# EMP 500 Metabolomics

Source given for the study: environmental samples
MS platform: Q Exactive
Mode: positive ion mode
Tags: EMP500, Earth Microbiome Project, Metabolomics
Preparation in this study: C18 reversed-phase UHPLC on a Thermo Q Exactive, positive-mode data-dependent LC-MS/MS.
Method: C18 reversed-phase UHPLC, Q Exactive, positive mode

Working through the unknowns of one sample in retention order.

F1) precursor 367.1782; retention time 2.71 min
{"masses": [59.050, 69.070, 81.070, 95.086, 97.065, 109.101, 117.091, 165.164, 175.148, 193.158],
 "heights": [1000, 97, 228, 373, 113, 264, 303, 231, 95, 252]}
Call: Formula candidates: C16H31O7S+ (score 0.82, explains 100%). Top candidate: [M+H]+ of C16H30O7S. If C16H31O7S+: fragment formulas: 193.158 C13H21O+, 175.148 C13H19+, 165.164 C12H21+, 117.091 C6H13O2+, 109.101 C8H13+, 97.065 C6H9O+, 95.086 C7H11+, 81.070 C6H9+, 69.070 C5H9+, 59.050 C3H7O+.

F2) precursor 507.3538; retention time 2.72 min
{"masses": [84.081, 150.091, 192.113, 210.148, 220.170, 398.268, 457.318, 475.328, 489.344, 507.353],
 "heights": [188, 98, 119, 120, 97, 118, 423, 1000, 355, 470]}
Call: C27H47N4O5+; most likely C27H46N4O5 as [M+H]+. No structure assigned. Confidence 0.84.
Fragment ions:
507.353: C27H47N4O5+ precursor
489.344: C27H45N4O4+ (loss of H2O)
475.328: C26H43N4O4+ (loss of CH4O)
457.318: C26H41N4O3+ (loss of CH6O2)
398.268: C25H36NO3+ (loss of C2H11N3O2)
220.170: C14H22NO+
210.148: C10H18N4O+•
192.113: C10H14N3O+
150.091: C9H12NO+
84.081: C5H10N+

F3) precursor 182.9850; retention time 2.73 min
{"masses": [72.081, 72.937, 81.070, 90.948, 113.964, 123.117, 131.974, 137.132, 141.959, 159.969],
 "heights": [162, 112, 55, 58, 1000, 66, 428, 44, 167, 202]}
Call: Reads as inorganic or metal-containing ion. Confidence 0.80.

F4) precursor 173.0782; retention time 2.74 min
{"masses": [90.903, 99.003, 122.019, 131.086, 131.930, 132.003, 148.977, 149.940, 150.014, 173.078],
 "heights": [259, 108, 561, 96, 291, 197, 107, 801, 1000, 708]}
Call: Composition C6H14NaO4+; not identified further. Another ion of the same compound would help confirm this. Some main peaks are unassigned, so the spectrum may be mixed.

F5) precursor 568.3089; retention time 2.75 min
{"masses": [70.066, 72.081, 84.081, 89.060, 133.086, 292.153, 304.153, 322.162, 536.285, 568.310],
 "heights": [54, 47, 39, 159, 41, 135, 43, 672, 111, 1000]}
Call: Low-mass fragments fit 133.086 C6H13O3+, 89.060 C4H9O2+, 84.081 C5H10N+, 72.081 C4H10N+, 70.066 C4H8N+. Possible markers: 89.060 (polyethylene glycol unit). Formula candidates: C27H47NNaO10+ (score 0.41, explains 82%); C29H46NO10+ (score 0.09, explains 82%).

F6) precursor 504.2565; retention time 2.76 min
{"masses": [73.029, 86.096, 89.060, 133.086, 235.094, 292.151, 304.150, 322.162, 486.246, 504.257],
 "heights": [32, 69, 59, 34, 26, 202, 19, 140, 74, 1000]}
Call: C25H39NNaO8+; most likely C25H39NO8 as [M+Na]+. No structure assigned. Confidence 0.86.
Fragment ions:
504.257: C25H39NNaO8+ precursor
486.246: C25H37NNaO7+ (loss of H2O)
322.162: C15H25NNaO5+ (loss of C10H14O3)
292.151: C14H23NNaO4+
235.094: C11H16NaO4+
133.086: C6H13O3+
89.060: C4H9O2+
86.096: C5H12N+
73.029: C3H5O2+

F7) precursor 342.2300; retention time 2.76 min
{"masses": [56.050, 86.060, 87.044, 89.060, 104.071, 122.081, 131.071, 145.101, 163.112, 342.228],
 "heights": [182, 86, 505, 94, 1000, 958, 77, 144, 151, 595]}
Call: Best ion formula, uncertain: C18H32NO5+. Confidence 0.79.
Fragment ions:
342.228: C18H32NO5+ precursor
163.112: C11H15O+ (loss of C7H17NO4)
145.101: C11H13+ (loss of C7H19NO5)
131.071: C6H11O3+
122.081: C4H12NO3+
104.071: C4H10NO2+
87.044: C4H7O2+
86.060: C4H8NO+
56.050: C3H6N+

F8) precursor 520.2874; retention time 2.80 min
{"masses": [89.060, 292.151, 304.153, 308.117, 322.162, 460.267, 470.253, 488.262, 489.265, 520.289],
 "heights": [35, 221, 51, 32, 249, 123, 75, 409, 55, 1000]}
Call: Losses from the precursor: CH4O to 488.262, C2H4O2 to 460.267. Low-mass fragments fit 89.060 C4H9O2+. Formula candidates: C26H43NNaO8+ (score 0.12, explains 81%).

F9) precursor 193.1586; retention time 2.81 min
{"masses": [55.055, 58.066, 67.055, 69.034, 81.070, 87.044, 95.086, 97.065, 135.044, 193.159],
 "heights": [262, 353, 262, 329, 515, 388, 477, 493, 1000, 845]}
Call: Composition C13H21O+; not identified further. Confidence 1.00.
Fragment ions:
193.159: C13H21O+ precursor
97.065: C6H9O+ (loss of C7H12)
95.086: C7H11+ (loss of C6H10O)
81.070: C6H9+ (loss of C7H12O)
69.034: C4H5O+ (loss of C9H16)
67.055: C5H7+ (loss of C8H14O)
55.055: C4H7+ (loss of C9H14O)

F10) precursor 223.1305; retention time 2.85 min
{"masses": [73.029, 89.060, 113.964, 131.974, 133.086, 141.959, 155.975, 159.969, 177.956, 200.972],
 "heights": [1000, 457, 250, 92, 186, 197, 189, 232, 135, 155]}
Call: Low-mass fragments fit 89.060 C4H9O2+, 73.029 C3H5O2+. Possible markers: 89.060 (polyethylene glycol unit).

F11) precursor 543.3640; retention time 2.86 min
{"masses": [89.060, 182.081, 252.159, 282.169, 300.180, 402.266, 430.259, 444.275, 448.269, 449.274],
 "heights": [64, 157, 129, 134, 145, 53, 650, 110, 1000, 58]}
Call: Best ion formula, uncertain: C28H51N2O8+. Confidence 0.51.
Fragment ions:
448.269: C25H38NO6+ (loss of C3H13NO2)
444.275: C26H38NO5+ (loss of C2H13NO3)
430.259: C25H36NO5+ (loss of C3H15NO3)
300.180: C15H26NO5+
282.169: C15H24NO4+
252.159: C14H22NO3+
182.081: C9H12NO3+

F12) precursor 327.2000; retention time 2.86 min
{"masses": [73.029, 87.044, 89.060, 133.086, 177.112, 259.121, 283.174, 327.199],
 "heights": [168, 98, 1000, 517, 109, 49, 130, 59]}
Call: Likely heptaethylene glycol, OCCOCCOCCOCCOCCOCCOCCO (C14H30O8, [M+H]+). Likely class: Organooxygen compounds. Confidence 0.74.
Fragment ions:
327.199: C14H31O8+ precursor
283.174: C12H27O7+ (loss of C2H4O)
177.112: C8H17O4+ (piece *CCOCCOCCOCCO)
133.086: C6H13O3+ (piece *CCOCCOCCO)
89.060: C4H9O2+ (piece *CCOCCO)
87.044: C4H7O2+
73.029: C3H5O2+
Chance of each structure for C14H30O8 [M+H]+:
74% heptaethylene glycol, OCCOCCOCCOCCOCCOCCOCCO
26% something else

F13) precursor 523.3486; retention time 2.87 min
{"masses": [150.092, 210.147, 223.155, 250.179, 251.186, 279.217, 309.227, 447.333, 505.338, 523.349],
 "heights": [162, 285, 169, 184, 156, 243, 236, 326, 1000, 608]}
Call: C27H47N4O6+; most likely C27H46N4O6 as [M+H]+. No structure assigned. Confidence 0.78.
Fragment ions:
523.349: C27H47N4O6+ precursor
505.338: C27H45N4O5+ (loss of H2O)
447.333: C25H43N4O3+ (loss of C2H4O3)
309.227: C15H33O6+
250.179: C15H24NO2+
210.147: C10H18N4O+•
150.092: C9H12NO+

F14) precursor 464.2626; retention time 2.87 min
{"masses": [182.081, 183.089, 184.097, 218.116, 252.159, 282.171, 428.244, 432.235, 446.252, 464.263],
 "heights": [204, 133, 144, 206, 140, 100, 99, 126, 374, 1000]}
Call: Best ion formula, uncertain: C23H39NNaO7+. Another ion of the same compound would help confirm this. Confidence 0.56.
Fragment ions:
464.263: C23H39NNaO7+ precursor
446.252: C23H37NNaO6+ (loss of H2O)
432.235: C22H35NNaO6+ (loss of CH4O)
282.171: C15H24NO4+ (loss of C8H15NaO3)
252.159: C14H22NO3+
218.116: C11H17NNaO2+
184.097: C9H14NO3+
183.089: C9H13NO3+•
182.081: C9H12NO3+

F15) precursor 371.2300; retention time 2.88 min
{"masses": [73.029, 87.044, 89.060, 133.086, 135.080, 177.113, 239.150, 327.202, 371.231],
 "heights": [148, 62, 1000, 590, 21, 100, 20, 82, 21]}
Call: [M+H]+ of C16H34O9; probably Octaethylene glycol, OCCOCCOCCOCCOCCOCCOCCOCCO or a near isomer. Confidence 0.77.
Fragment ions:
371.231: C16H35O9+ precursor
327.202: C14H31O8+ (loss of C2H4O)
177.113: C8H17O4+ (loss of C8H18O5)
133.086: C6H13O3+
89.060: C4H9O2+
87.044: C4H7O2+
73.029: C3H5O2+
Chance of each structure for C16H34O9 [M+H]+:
46% Octaethylene glycol, OCCOCCOCCOCCOCCOCCOCCOCCO
54% something else

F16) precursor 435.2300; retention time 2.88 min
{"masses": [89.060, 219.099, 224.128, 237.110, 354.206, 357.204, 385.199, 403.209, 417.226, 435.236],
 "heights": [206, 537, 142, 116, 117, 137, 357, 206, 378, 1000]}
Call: Low-mass fragments fit 89.060 C4H9O2+. Possible markers: 89.060 (polyethylene glycol unit).

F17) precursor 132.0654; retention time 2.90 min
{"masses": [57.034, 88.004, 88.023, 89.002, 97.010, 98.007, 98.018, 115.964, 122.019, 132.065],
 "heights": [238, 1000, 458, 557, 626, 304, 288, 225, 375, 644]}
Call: Best ion formula, uncertain: C5H10NO3+. This spectrum alone may not be enough to confirm it. Some main peaks are unassigned, so the spectrum may be mixed.

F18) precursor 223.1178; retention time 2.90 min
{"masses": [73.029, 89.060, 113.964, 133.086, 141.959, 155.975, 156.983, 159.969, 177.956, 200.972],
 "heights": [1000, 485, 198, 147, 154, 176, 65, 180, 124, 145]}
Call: Tentatively 2-[2-[2-(2-hydroxyethoxy)ethoxy]ethoxy]ethyl formate, O=COCCOCCOCCOCCO (C9H18O6, [M+H]+). Likely class: Carboxylic acids and derivatives. Confidence 0.51.
Fragment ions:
133.086: C6H13O3+ (loss of C3H6O3)
89.060: C4H9O2+ (loss of C5H10O4)
73.029: C3H5O2+ (loss of C6H14O4)
Chance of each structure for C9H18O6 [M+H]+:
51% 2-[2-[2-(2-hydroxyethoxy)ethoxy]ethoxy]ethyl formate, O=COCCOCCOCCOCCO
49% something else

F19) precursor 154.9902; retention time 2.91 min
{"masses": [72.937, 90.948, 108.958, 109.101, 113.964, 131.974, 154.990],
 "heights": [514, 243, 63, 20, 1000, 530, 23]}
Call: Reads as inorganic or metal-containing ion. Confidence 0.80.

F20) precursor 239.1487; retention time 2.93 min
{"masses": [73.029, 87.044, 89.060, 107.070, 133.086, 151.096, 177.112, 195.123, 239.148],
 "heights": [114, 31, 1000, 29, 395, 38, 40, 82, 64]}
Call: Likely pentaethylene glycol, OCCOCCOCCOCCOCCO (C10H22O6, [M+H]+). Likely class: Organooxygen compounds. Confidence 0.88.
Fragment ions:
239.148: C10H23O6+ precursor
195.123: C8H19O5+ (loss of C2H4O)
133.086: C6H13O3+ (piece *CCOCCOCCO)
89.060: C4H9O2+ (piece *CCOCCO)
73.029: C3H5O2+ (loss of C7H18O4)
Chance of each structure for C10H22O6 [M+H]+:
88% pentaethylene glycol, OCCOCCOCCOCCOCCO
12% something else

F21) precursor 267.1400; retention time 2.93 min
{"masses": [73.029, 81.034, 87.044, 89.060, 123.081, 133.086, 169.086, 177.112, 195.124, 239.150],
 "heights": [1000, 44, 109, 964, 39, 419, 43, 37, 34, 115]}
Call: Low-mass fragments fit 89.060 C4H9O2+, 87.044 C4H7O2+, 73.029 C3H5O2+. Possible markers: 89.060 (polyethylene glycol unit).

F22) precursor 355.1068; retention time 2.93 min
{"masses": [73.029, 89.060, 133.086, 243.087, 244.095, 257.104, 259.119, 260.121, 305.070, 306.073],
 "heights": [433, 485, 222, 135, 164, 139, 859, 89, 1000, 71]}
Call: Best ion formula, uncertain: C14H19N4O5S+. Confidence 0.69.
Fragment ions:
305.070: C13H13N4O3S+ (loss of CH6O2)
259.119: C13H15N4O2+ (loss of CH4O3S)
257.104: C13H13N4O2+ (loss of CH6O3S)
244.095: C12H12N4O2+•
243.087: C12H11N4O2+ (loss of C2H8O3S)
133.086: C6H13O3+
89.060: C4H9O2+
73.029: C3H5O2+

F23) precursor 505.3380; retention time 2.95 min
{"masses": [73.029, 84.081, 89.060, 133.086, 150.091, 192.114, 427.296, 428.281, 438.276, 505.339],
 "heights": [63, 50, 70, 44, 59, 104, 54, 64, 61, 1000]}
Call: Low-mass fragments fit 150.091 C9H12NO+, 133.086 C6H13O3+, 89.060 C4H9O2+, 84.081 C5H10N+, 73.029 C3H5O2+. Possible markers: 133.086 (polyethylene glycol unit), 89.060 (polyethylene glycol unit), 84.081 (lysine or pipecolate immonium).

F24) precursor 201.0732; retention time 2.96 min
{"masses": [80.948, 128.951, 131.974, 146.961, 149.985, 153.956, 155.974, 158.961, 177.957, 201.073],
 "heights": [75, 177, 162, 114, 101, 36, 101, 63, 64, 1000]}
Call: Reads as inorganic or metal-containing ion. Confidence 0.80.

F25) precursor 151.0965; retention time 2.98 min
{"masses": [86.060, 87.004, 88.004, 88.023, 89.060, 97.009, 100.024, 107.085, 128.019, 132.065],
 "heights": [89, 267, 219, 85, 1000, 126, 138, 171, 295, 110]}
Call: Tentatively Triethylene glycol, OCCOCCOCCO (C6H14O4, [M+H]+). Some main peaks are unassigned, so the spectrum may be mixed.

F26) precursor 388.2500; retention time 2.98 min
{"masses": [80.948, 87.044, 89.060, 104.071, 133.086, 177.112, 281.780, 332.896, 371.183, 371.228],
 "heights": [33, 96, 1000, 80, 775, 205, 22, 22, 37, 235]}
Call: Low-mass fragments fit 133.086 C6H13O3+, 104.071 C4H10NO2+, 89.060 C4H9O2+, 87.044 C4H7O2+. Possible markers: 133.086 (polyethylene glycol unit), 89.060 (polyethylene glycol unit). Formula candidates: C20H38NO4S+ (score 0.16, explains 65%).

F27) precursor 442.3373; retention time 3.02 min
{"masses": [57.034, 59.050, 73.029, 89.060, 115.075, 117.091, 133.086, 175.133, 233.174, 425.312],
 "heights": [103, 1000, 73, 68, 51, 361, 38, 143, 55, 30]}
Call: Likely PPG (7), CC(O)COC(C)COC(C)COC(C)COC(C)COC(C)COC(C)CO (C21H44O8, [M+NH4]+). Confidence 0.85.
Fragment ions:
233.174: C12H25O4+
175.133: C9H19O3+
117.091: C6H13O2+
115.075: C6H11O2+
89.060: C4H9O2+ (piece *COC(C)CO)
73.029: C3H5O2+
59.050: C3H7O+
57.034: C3H5O+
Chance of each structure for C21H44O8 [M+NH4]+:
85% PPG (7), CC(O)COC(C)COC(C)COC(C)COC(C)COC(C)COC(C)CO
3% CC(O)COCC(C)OCC(C)OCC(C)OCC(C)OCC(C)OCC(C)O
12% something else

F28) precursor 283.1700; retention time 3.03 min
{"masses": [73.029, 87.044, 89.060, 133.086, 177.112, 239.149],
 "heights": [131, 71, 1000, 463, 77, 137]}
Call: Low-mass fragments fit 133.086 C6H13O3+, 89.060 C4H9O2+, 87.044 C4H7O2+, 73.029 C3H5O2+. Possible markers: 133.086 (polyethylene glycol unit), 89.060 (polyethylene glycol unit).

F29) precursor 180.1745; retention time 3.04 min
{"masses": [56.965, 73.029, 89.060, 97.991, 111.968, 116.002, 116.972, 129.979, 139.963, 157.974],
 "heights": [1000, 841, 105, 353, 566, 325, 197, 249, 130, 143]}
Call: Composition C12H22N+; not identified further. This scan alone may not settle the call. Some main peaks are unassigned, so the spectrum may be mixed.

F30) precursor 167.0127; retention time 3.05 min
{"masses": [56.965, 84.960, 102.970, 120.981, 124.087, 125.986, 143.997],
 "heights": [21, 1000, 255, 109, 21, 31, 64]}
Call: Reads as inorganic or metal-containing ion. Confidence 0.80.

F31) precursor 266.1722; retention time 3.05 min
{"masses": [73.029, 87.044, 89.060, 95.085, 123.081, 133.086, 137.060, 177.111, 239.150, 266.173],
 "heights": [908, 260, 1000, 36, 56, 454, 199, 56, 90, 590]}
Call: Low-mass fragments fit 133.086 C6H13O3+, 89.060 C4H9O2+, 87.044 C4H7O2+, 73.029 C3H5O2+. Possible markers: 133.086 (polyethylene glycol unit), 89.060 (polyethylene glycol unit). Formula candidates: C13H25NNaO3+ (score 0.09, explains 88%).

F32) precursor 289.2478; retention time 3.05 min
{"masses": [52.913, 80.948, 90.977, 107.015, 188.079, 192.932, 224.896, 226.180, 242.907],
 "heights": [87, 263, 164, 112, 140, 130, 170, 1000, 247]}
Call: Best ion formula, uncertain: C15H33N2O3+. This scan alone may not settle the call.

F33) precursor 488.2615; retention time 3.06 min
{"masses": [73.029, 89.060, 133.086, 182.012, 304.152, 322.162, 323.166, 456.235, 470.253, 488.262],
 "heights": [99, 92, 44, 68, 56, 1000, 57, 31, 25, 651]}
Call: C25H39NNaO7+; most likely C25H39NO7 as [M+Na]+. No structure assigned. Another ion of the same compound would help confirm this. Confidence 0.88.
Fragment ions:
488.262: C25H39NNaO7+ precursor
322.162: C15H25NNaO5+ (loss of C10H14O2)
304.152: C15H23NNaO4+ (loss of C10H16O3)
73.029: C3H5O2+

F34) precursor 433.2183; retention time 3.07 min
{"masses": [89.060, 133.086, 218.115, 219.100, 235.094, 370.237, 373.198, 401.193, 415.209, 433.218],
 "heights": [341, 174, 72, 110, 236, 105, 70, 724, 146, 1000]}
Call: C22H34NaO7+; most likely C22H34O7 as [M+Na]+. No structure assigned. Confidence 0.74.
Fragment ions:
433.218: C22H34NaO7+ precursor
415.209: C22H32NaO6+ (loss of H2O)
401.193: C21H30NaO6+ (loss of CH4O)
373.198: C20H30NaO5+ (loss of C2H4O2)
235.094: C11H16NaO4+ (loss of C11H18O3)
219.100: C11H16NaO3+
133.086: C6H13O3+
89.060: C4H9O2+
